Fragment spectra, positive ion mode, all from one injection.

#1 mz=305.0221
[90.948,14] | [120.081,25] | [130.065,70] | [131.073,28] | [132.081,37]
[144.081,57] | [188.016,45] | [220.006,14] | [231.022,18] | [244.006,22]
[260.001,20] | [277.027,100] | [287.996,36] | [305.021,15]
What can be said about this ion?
Likely iron adduct ion: FeC12H13N2O4+. Confidence 0.71. RT = 1.1 min

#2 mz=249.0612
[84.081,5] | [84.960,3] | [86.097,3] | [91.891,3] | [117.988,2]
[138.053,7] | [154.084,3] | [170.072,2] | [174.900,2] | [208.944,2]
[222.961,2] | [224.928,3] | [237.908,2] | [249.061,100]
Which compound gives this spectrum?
No confident match or formula. RT = 1.1 min

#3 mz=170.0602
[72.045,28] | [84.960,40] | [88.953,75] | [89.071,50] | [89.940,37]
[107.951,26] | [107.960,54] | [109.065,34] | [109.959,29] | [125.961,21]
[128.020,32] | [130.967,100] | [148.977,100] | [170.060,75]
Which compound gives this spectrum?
Ion formula probably C11H8NO+. A better scan would help confirm this. Much of the strong signal is not assigned to this ion. RT = 1.1 min

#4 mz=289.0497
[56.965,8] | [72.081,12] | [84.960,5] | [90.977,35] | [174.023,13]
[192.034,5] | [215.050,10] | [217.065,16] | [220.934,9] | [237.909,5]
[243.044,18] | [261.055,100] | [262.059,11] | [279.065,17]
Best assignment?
Ion formula probably C18H9O4+. Confidence 0.58. RT = 1.1 min.
Fragment ions: 217.065 C16H9O+ (loss of C2O3); 261.055 C17H9O3+ (loss of CO)

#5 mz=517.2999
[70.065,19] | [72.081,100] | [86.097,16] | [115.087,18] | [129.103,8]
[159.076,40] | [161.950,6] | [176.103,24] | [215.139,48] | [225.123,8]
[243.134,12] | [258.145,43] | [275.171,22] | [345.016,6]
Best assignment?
By mass alone: 159.076 C6H11N2O3+, 129.103 C6H13N2O+, 115.087 C5H11N2O+, 86.097 C5H12N+, 72.081 C4H10N+, 70.065 C4H8N+. RT = 1.1 min

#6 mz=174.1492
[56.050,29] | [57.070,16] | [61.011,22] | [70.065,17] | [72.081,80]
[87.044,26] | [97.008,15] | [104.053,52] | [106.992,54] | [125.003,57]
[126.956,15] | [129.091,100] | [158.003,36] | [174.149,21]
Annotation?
Likely formula C9H19NO2 ([M+H]+, ion C9H20NO2+). Confidence 0.73. RT = 1.2 min.
Possible structures for C9H19NO2 [M+H]+ (probability): 5% 1-(dimethylamino)ethyl pentanoate, CCCCC(=O)OC(C)N(C)C; 5% CC(C)CC(=O)OC(C)N(C)C (in silico); 90% not listed
Fragment ions: 56.050 C3H6N+; 57.070 C4H9+; 70.065 C4H8N+; 72.081 C4H10N+; 87.044 C4H7O2+ (loss of C5H13N); 129.091 C7H13O2+ (loss of C2H7N); 174.149 precursor

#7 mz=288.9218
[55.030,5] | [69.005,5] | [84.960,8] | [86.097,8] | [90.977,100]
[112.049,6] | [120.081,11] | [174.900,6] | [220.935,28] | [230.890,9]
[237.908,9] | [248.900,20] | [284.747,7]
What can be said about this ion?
Reads as inorganic or metal-containing ion. Confidence 0.80. RT = 1.2 min

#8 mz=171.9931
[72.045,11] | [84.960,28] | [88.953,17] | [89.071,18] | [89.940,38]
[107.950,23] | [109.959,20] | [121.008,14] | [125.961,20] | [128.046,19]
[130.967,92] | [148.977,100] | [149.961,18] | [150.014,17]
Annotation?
Reads as inorganic or metal-containing ion. Confidence 0.80. RT = 1.2 min

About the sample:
Species: Homo sapiens
MS platform: Q Exactive
Preparation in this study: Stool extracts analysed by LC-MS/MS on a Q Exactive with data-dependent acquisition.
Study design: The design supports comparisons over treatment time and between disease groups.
Run details: time: week 6; clinical group: ulcerative colitis; material: feces
Study: Untargeted Metabolomics Samples UCSD
